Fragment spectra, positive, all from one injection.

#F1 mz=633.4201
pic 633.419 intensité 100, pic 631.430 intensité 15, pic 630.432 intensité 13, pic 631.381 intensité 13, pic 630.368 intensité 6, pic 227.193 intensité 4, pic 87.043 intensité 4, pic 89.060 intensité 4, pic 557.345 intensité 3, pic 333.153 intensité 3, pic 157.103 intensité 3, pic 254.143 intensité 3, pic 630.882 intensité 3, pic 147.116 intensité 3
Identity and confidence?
Tentative composition C31H62NaO11+. This ion alone may not settle the call. Elutes at 6.6 min.

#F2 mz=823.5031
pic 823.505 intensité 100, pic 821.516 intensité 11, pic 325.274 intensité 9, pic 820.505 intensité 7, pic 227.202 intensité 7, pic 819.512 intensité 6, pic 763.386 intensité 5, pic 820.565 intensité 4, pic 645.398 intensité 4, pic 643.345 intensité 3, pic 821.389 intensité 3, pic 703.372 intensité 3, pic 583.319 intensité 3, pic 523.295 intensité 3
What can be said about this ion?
Ion formula C39H76NaO16+; adduct and structure open. This ion alone may not settle the call. Elutes at 6.6 min.

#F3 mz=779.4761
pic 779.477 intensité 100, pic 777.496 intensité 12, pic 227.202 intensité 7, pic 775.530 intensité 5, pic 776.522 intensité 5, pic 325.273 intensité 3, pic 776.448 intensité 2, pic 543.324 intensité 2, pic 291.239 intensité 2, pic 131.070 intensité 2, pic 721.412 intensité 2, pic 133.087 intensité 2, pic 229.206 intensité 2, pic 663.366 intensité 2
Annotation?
Low-mass fragments fit 131.070 C6H11O3+. Formula: undetermined. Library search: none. Elutes at 6.6 min.

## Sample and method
Organism or sample type: Homo sapiens
MS platform: maXis impact HD
Preparation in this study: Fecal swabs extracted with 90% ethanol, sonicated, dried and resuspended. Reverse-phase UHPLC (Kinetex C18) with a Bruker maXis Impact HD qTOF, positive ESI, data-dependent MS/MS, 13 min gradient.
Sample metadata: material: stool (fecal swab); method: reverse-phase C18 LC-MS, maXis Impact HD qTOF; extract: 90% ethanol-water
Study: American Gut Phase 1 - Metabolomics
Keywords: human, stool, fecal, metabolome
